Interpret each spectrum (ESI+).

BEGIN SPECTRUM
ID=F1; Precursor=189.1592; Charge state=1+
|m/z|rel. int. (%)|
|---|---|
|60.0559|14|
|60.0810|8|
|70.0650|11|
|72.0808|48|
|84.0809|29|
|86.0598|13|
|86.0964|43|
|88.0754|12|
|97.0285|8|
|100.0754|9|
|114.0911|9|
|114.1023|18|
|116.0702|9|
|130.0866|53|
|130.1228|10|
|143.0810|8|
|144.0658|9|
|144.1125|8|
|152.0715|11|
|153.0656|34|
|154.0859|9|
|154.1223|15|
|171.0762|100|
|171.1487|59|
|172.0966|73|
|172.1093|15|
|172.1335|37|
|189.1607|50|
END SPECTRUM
The ion is C9H21N2O2+. (p = 1.00). Elutes at 0.6 min.
Peak assignments: 60.0810 C3H10N+; 70.0650 C4H8N+; 72.0808 C4H10N+; 84.0809 C5H10N+; 86.0598 C4H8NO+; 86.0964 C5H12N+; 88.0754 C4H10NO+; 97.0285 C5H5O2+ loss of C4H16N2; 100.0754 C5H10NO+ loss of C4H11NO; 114.0911 C6H12NO+ loss of C3H9NO; 116.0702 C5H10NO2+ loss of C4H11N; 130.0866 C6H12NO2+ loss of C3H9N; 130.1228 C7H16NO+ loss of C2H5NO; 154.1223 C9H16NO+ loss of H2O + NH3; 171.1487 C9H19N2O+ loss of H2O; 172.1335 C9H18NO2+ loss of NH3; 189.1607 C9H21N2O2+ (precursor)

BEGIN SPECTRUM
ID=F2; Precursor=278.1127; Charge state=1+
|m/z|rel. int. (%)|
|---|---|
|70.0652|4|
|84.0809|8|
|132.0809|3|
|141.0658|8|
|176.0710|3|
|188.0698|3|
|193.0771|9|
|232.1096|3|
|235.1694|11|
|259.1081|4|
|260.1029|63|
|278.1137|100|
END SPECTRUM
Ion formula probably C13H16N3O4+. (p = 0.61). Elutes at 2.8 min.
Candidates for C13H15N3O4 [M+H]+, with the chance of each: CC(C)CCc1cc(C(=O)O)nc2nc(O)[nH]c(=O)c12 (0.25); not listed (0.75)
Peak assignments: 70.0652 C4H8N+; 84.0809 C5H10N+; 132.0809 C9H10N+; 141.0658 C6H9N2O2+; 176.0710 C10H10NO2+; 188.0698 C11H10NO2+ loss of C2H6N2O2; 260.1029 C13H14N3O3+ loss of H2O; 278.1137 C13H16N3O4+ (precursor)

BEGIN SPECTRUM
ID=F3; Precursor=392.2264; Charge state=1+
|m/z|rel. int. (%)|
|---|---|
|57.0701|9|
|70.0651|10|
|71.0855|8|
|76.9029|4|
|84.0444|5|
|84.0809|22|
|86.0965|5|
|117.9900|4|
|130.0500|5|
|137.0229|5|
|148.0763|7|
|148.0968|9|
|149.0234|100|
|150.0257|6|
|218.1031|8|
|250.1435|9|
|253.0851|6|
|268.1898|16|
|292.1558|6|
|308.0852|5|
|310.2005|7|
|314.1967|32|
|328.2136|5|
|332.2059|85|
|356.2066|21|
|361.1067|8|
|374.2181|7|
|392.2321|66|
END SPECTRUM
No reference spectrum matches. Formula: undetermined. Mass differences fit 2 H2O to 356.2066, C2H4O2 to 332.2059. By mass alone: 148.0968 C6H14NO3+, 130.0500 C5H8NO3+, 86.0965 C5H12N+, 84.0809 C5H10N+, 84.0444 C4H6NO+, 71.0855 C5H11+, 70.0651 C4H8N+, 57.0701 C4H9+. Elutes at 3.0 min.

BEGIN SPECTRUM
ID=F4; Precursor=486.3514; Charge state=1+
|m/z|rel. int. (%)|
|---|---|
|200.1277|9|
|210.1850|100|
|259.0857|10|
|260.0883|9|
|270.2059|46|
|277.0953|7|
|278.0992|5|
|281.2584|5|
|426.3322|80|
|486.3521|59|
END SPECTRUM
Ion formula probably C25H48N3O6+. (p = 0.57). Elutes at 4.3 min.
Peak assignments: 200.1277 C10H18NO3+; 210.1850 C13H24NO+; 260.0883 C9H14N3O6+; 270.2059 C15H28NO3+; 281.2584 C17H33N2O+; 426.3322 C23H44N3O4+ loss of C2H4O2; 486.3521 C25H48N3O6+ (precursor)

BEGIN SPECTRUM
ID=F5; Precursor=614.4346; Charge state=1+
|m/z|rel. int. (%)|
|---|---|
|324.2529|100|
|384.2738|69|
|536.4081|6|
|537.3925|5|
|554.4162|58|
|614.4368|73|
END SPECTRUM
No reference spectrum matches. Formula candidates: C32H60N3O8+ (score 0.89, explains 89%). The first would be C32H59N3O8 as [M+H]+. Assuming C32H60N3O8+: fragments: 554.4162 C30H56N3O6+, 384.2738 C21H38NO5+, 324.2529 C19H34NO3+. Mass differences fit C2H4O2 to 554.4162. Elutes at 4.5 min.

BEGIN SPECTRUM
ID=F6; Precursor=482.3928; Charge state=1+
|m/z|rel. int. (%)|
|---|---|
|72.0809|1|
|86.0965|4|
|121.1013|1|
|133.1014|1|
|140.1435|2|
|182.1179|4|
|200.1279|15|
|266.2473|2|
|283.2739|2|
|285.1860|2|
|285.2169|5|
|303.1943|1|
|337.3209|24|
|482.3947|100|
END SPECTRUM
Ion formula probably C27H52N3O4+. Another ion of the same compound would help confirm this. (p = 0.53). Elutes at 5.0 min.
Peak assignments: 72.0809 C4H10N+; 86.0965 C5H12N+; 121.1013 C9H13+; 133.1014 C10H13+; 140.1435 C9H18N+; 182.1179 C10H16NO2+; 200.1279 C10H18NO3+; 266.2473 C17H32NO+; 283.2739 C17H35N2O+; 285.2169 C15H29N2O3+; 337.3209 C21H41N2O+; 482.3947 C27H52N3O4+ (precursor)

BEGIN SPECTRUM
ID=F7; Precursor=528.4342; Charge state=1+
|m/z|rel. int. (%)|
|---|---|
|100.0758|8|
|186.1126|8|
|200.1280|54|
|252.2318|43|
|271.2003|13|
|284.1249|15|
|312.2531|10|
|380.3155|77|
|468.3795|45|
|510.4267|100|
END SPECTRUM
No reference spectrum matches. Formula candidates: C29H58N3O5+ (score 0.44, explains 87%). Mass differences fit H2O to 510.4267. By mass alone: 100.0758 C5H10NO+. Elutes at 5.1 min.

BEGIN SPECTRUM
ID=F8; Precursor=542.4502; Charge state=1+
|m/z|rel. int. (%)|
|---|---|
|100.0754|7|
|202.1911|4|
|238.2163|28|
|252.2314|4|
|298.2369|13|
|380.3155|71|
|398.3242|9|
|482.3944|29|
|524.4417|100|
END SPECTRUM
Ion formula probably C30H60N3O5+. (p = 0.76). Elutes at 5.2 min.
Peak assignments: 100.0754 C5H10NO+; 202.1911 C10H24N3O+; 238.2163 C15H28NO+; 252.2314 C16H30NO+; 298.2369 C17H32NO3+; 380.3155 C23H42NO3+; 482.3944 C27H52N3O4+ loss of C3H8O; 524.4417 C30H58N3O4+ loss of H2O

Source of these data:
Organism: Equus quagga boehmi
MS platform: Q Exactive
Method: LC-MS/MS, Q Exactive, DDA
Material: feces
Extract: 50% methanol
Data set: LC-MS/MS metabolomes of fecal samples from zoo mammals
Keywords: Feces
